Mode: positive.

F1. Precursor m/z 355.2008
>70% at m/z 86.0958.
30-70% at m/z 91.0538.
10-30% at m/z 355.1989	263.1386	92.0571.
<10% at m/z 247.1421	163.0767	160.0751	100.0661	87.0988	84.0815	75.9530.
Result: Formula candidates: C21H27N2O3+ 0.52. If right, neutral C21H26N2O3, [M+H]+. Assuming C21H27N2O3+: fragments: 263.1386 C14H19N2O3+, 247.1421 C14H19N2O2+, 160.0751 C10H10NO+, 91.0538 C7H7+, 86.0958 C5H12N+, 84.0815 C5H10N+. RT = 1611 s

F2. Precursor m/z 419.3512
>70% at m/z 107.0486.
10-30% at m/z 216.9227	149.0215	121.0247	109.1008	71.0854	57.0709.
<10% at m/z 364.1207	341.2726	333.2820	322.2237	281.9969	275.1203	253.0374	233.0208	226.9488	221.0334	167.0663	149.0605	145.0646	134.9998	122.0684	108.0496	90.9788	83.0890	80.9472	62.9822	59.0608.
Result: Tentatively octadecyl 3-(4-hydroxyphenyl)propanoate, CCCCCCCCCCCCCCCCCCOC(=O)CCc1ccc(O)cc1 or a related isomer (C27H46O3, [M+H]+). This scan alone may not settle the call. (p = 0.57). RT = 1598 s.
Peak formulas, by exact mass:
m/z 57.0709 C4H9+
m/z 71.0854 C5H11+
m/z 107.0486 C7H7O+
m/z 109.1008 C8H13+
m/z 145.0646 C10H9O+
m/z 149.0605 C9H9O2+
Ranked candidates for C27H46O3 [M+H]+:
octadecyl 3-(4-hydroxyphenyl)propanoate, CCCCCCCCCCCCCCCCCCOC(=O)CCc1ccc(O)cc1 (0.57)
3-(4-octadecoxyphenyl)propanoic acid, CCCCCCCCCCCCCCCCCCOc1ccc(CCC(=O)O)cc1 (0.05)
not listed (0.38)

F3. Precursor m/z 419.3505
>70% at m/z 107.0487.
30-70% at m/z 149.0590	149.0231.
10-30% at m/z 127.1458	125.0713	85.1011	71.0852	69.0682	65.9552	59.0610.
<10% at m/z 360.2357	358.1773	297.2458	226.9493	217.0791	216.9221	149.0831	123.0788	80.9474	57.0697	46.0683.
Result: Likely formula C27H46O3 ([M+H]+, ion C27H47O3+). (p = 0.94). RT = 1628 s.
Peak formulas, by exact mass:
m/z 57.0697 C4H9+
m/z 69.0682 C5H9+
m/z 71.0852 C5H11+
m/z 85.1011 C6H13+
m/z 107.0487 C7H7O+
m/z 123.0788 C8H11O+
m/z 149.0590 C9H9O2+
Ranked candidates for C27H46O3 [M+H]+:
octadecyl 3-(4-hydroxyphenyl)propanoate, CCCCCCCCCCCCCCCCCCOC(=O)CCc1ccc(O)cc1 (0.29)
not listed (0.71)

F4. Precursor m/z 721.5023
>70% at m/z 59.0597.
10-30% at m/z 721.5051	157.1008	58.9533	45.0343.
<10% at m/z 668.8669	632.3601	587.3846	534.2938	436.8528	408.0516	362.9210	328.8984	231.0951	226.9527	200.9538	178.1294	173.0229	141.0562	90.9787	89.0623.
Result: Fragments with one fitting formula: 157.1008 C12H13+, 59.0597 C2H7N2+, 45.0343 C2H5O+. RT = 1601 s

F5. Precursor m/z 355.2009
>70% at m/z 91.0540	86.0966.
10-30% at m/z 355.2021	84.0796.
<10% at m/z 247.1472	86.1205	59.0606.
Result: Fragments with one fitting formula: 91.0540 C7H7+, 86.0966 C5H12N+, 84.0796 C5H10N+, 59.0606 C2H7N2+. Possible markers: 91.0540 (benzyl or tropylium), 86.0966 (leucine or isoleucine immonium), 84.0796 (lysine or pipecolate immonium). RT = 1624 s

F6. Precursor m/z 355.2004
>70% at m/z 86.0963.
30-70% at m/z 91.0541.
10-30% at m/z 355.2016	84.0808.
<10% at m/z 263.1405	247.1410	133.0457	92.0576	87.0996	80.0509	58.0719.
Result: Fragments with one fitting formula: 91.0541 C7H7+, 86.0963 C5H12N+, 84.0808 C5H10N+. Possible markers: 91.0541 (benzyl or tropylium), 86.0963 (leucine or isoleucine immonium). RT = 1610 s

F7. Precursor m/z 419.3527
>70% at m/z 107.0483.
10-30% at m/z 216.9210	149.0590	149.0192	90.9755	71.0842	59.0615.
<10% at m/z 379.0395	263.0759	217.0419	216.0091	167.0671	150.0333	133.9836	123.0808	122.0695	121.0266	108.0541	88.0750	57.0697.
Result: Tentatively octadecyl 3-(4-hydroxyphenyl)propanoate, CCCCCCCCCCCCCCCCCCOC(=O)CCc1ccc(O)cc1 or a related isomer (C27H46O3, [M+H]+). This scan alone may not settle the call. (p = 0.57). RT = 1628 s.
Peak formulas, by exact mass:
m/z 57.0697 C4H9+
m/z 71.0842 C5H11+
m/z 107.0483 C7H7O+
m/z 121.0266 C7H5O2+
m/z 123.0808 C8H11O+
m/z 149.0590 C9H9O2+
Ranked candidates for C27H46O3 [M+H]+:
octadecyl 3-(4-hydroxyphenyl)propanoate, CCCCCCCCCCCCCCCCCCOC(=O)CCc1ccc(O)cc1 (0.57)
3-(4-octadecoxyphenyl)propanoic acid, CCCCCCCCCCCCCCCCCCOc1ccc(CCC(=O)O)cc1 (0.05)
not listed (0.38)

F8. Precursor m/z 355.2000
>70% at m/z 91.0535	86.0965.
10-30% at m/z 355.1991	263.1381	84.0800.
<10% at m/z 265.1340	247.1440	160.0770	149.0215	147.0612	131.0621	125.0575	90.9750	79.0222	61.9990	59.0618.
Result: Fragments with one fitting formula: 86.0965 C5H12N+, 84.0800 C5H10N+, 59.0618 C2H7N2+. Possible markers: 86.0965 (leucine or isoleucine immonium), 84.0800 (lysine or pipecolate immonium). RT = 1623 s

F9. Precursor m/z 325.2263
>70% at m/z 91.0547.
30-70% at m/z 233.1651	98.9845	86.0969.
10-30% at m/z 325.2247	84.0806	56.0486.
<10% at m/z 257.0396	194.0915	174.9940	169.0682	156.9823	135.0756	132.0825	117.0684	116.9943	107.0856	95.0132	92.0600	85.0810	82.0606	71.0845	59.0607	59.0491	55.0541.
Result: Likely Denatonium, CC[N+](CC)(CC(=O)Nc1c(C)cccc1C)Cc1ccccc1 or a close isomer (C21H29N2O, [M]+). (p = 0.89). RT = 1620 s.
Peak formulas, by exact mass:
m/z 55.0541 C4H7+
m/z 56.0486 C3H6N+
m/z 59.0491 C3H7O+
m/z 59.0607 C2H7N2+
m/z 71.0845 C5H11+
m/z 84.0806 C5H10N+
m/z 86.0969 C5H12N+
m/z 91.0547 C7H7+
m/z 107.0856 C8H11+
m/z 117.0684 C9H9+
m/z 233.1651 C14H21N2O+
m/z 325.2247 C21H29N2O+ precursor
Ranked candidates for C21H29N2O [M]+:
Denatonium, CC[N+](CC)(CC(=O)Nc1c(C)cccc1C)Cc1ccccc1 (0.42)
not listed (0.58)

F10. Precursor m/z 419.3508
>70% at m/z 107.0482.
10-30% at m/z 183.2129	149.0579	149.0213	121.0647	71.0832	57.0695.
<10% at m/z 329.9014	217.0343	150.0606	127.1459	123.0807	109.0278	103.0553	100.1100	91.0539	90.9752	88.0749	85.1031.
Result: Likely formula C27H46O3 ([M+H]+, ion C27H47O3+). (p = 0.94). RT = 1613 s.
Peak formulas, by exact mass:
m/z 57.0695 C4H9+
m/z 91.0539 C7H7+
m/z 103.0553 C8H7+
m/z 107.0482 C7H7O+
m/z 109.0278 C6H5O2+
m/z 121.0647 C8H9O+
m/z 123.0807 C8H11O+
m/z 127.1459 C9H19+
m/z 149.0579 C9H9O2+
Ranked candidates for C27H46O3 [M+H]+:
octadecyl 3-(4-hydroxyphenyl)propanoate, CCCCCCCCCCCCCCCCCCOC(=O)CCc1ccc(O)cc1 (0.29)
not listed (0.71)

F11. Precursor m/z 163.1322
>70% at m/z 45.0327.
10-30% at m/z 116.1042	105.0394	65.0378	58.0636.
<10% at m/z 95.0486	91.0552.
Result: Likely formula C8H18O3 ([M+H]+, ion C8H19O3+). (p = 0.74). RT = 1616 s.
Peak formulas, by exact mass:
m/z 45.0327 C2H5O+
m/z 65.0378 C5H5+
Ranked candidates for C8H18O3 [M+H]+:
Diethylene glycol diethyl ether, CCOCCOCCOCC (0.33)
not listed (0.67)

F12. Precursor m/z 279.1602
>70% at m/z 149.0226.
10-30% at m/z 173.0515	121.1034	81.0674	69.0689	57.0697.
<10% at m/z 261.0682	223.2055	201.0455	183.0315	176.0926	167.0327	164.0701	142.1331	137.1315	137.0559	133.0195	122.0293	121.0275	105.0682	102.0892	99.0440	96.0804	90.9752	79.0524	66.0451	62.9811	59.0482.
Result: Likely formula C16H22O4 ([M+H]+, ion C16H23O4+). (p = 0.86). RT = 1631 s.
Peak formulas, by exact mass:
m/z 57.0697 C4H9+
m/z 59.0482 C3H7O+
m/z 69.0689 C5H9+
m/z 79.0524 C6H7+
m/z 99.0440 C5H7O2+
m/z 105.0682 C8H9+
m/z 121.0275 C7H5O2+
m/z 137.1315 C10H17+
m/z 149.0226 C8H5O3+
m/z 167.0327 C8H7O4+
Ranked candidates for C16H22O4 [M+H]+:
Dibutyl phthalate, CCCCOC(=O)c1ccccc1C(=O)OCCCC (0.10)
Diisobutyl phthalate, CC(C)COC(=O)c1ccccc1C(=O)OCC(C)C (0.05)
not listed (0.85)

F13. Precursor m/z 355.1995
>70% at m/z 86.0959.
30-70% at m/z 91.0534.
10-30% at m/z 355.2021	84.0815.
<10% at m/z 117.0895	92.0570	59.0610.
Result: Formula candidates: C21H27N2O3+ 0.57. If right, neutral C21H26N2O3, [M+H]+. Assuming C21H27N2O3+: main product ions: 117.0895 C6H13O2+, 91.0534 C7H7+, 86.0959 C5H12N+, 84.0815 C5H10N+, 59.0610 C2H7N2+. RT = 1623 s

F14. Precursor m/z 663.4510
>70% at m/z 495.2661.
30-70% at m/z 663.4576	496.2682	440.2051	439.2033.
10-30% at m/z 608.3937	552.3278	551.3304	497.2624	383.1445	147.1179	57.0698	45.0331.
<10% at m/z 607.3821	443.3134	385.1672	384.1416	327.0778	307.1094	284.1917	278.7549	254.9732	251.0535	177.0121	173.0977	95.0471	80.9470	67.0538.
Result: Fragments with one fitting formula: 57.0698 C4H9+, 45.0331 C2H5O+. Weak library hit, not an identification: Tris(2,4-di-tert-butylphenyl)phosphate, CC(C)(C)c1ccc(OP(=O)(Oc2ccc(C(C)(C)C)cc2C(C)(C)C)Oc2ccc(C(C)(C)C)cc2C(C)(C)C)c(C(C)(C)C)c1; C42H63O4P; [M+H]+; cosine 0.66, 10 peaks. RT = 1611 s

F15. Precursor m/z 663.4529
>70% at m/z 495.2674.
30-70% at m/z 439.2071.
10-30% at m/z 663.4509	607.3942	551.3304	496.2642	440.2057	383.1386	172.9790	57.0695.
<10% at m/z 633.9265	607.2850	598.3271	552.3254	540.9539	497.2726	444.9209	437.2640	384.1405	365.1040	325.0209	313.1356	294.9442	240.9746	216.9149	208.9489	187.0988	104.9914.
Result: Likely formula C42H63O4P ([M+H]+, ion C42H64O4P+). (p = 0.90). RT = 1598 s.
Peak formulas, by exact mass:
m/z 57.0695 C4H9+
m/z 383.1386 C22H24O4P+
m/z 495.2674 C30H40O4P+
m/z 551.3304 C34H48O4P+
m/z 607.3942 C38H56O4P+
m/z 663.4509 C42H64O4P+ precursor
Ranked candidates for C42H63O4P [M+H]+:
Tris(2,4-di-tert-butylphenyl)phosphate, CC(C)(C)c1ccc(OP(=O)(Oc2ccc(C(C)(C)C)cc2C(C)(C)C)Oc2ccc(C(C)(C)C)cc2C(C)(C)C)c(C(C)(C)C)c1 (0.42)
tris(2,6-ditert-butylphenyl) phosphate, CC(C)(C)c1cccc(C(C)(C)C)c1OP(=O)(Oc1c(C(C)(C)C)cccc1C(C)(C)C)Oc1c(C(C)(C)C)cccc1C(C)(C)C (0.12)
tris(2,5-ditert-butylphenyl) phosphate, CC(C)(C)c1ccc(C(C)(C)C)c(OP(=O)(Oc2cc(C(C)(C)C)ccc2C(C)(C)C)Oc2cc(C(C)(C)C)ccc2C(C)(C)C)c1 (0.08)
tris(2,3-ditert-butylphenyl) phosphate, CC(C)(C)c1cccc(OP(=O)(Oc2cccc(C(C)(C)C)c2C(C)(C)C)Oc2cccc(C(C)(C)C)c2C(C)(C)C)c1C(C)(C)C (0.04)
not listed (0.34)

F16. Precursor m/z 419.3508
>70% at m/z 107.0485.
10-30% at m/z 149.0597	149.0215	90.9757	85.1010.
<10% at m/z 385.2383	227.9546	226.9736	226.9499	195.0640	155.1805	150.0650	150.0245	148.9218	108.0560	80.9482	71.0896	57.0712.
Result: Likely formula C27H46O3 ([M+H]+, ion C27H47O3+). This scan alone may not settle the call. (p = 0.92). RT = 1598 s.
Peak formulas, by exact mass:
m/z 57.0712 C4H9+
m/z 85.1010 C6H13+
m/z 107.0485 C7H7O+
m/z 149.0597 C9H9O2+
Ranked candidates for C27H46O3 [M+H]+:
octadecyl 3-(4-hydroxyphenyl)propanoate, CCCCCCCCCCCCCCCCCCOC(=O)CCc1ccc(O)cc1 (0.30)
3-(4-octadecoxyphenyl)propanoic acid, CCCCCCCCCCCCCCCCCCOc1ccc(CCC(=O)O)cc1 (0.03)
not listed (0.67)

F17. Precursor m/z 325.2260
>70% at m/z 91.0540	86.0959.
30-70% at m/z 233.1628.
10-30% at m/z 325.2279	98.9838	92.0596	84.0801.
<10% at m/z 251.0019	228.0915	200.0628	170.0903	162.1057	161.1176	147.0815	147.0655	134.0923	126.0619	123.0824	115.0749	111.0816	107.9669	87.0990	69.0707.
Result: [M]+ of C21H29N2O, probably Denatonium, CC[N+](CC)(CC(=O)Nc1c(C)cccc1C)Cc1ccccc1. Likely class: Carboxylic acids and derivatives. (p = 0.87). RT = 1607 s.
Peak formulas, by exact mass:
m/z 69.0707 C5H9+
m/z 84.0801 C5H10N+
m/z 86.0959 C5H12N+
m/z 91.0540 C7H7+ benzyl/tropylium
m/z 233.1628 C14H21N2O+
m/z 325.2279 C21H29N2O+ precursor
Ranked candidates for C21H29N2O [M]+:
Denatonium, CC[N+](CC)(CC(=O)Nc1c(C)cccc1C)Cc1ccccc1 (0.87)
not listed (0.13)

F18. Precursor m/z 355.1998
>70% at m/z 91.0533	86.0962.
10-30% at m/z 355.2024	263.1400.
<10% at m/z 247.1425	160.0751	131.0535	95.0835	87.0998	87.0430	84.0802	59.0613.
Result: Fragments with one fitting formula: 86.0962 C5H12N+, 84.0802 C5H10N+, 59.0613 C2H7N2+. Possible markers: 86.0962 (leucine or isoleucine immonium). Formula candidates: C21H27N2O3+ 0.44. RT = 1610 s

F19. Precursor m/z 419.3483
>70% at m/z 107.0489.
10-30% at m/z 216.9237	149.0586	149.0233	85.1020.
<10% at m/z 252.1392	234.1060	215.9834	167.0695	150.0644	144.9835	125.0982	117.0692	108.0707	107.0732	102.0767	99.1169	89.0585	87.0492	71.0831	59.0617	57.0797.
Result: Likely formula C27H46O3 ([M+H]+, ion C27H47O3+). This scan alone may not settle the call. (p = 0.93). RT = 1611 s.
Peak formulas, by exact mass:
m/z 85.1020 C6H13+
m/z 99.1169 C7H15+
m/z 107.0489 C7H7O+
m/z 117.0692 C9H9+
m/z 149.0586 C9H9O2+
m/z 167.0695 C9H11O3+
Ranked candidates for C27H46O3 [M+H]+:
octadecyl 3-(4-hydroxyphenyl)propanoate, CCCCCCCCCCCCCCCCCCOC(=O)CCc1ccc(O)cc1 (0.29)
not listed (0.71)

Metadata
Source: Nepenthes x ventrata
Acquired on: Bruker Daltonics maXis series
Preparation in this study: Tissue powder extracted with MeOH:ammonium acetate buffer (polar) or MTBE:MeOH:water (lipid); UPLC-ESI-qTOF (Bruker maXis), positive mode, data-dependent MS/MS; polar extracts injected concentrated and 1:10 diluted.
Method: diluted 1:10 injection, positive mode
Material: pitcher tissue
Treatment: fed Drosophila melanogaster
Extract: non-polar (MTBE)
Time: 72 h
Project: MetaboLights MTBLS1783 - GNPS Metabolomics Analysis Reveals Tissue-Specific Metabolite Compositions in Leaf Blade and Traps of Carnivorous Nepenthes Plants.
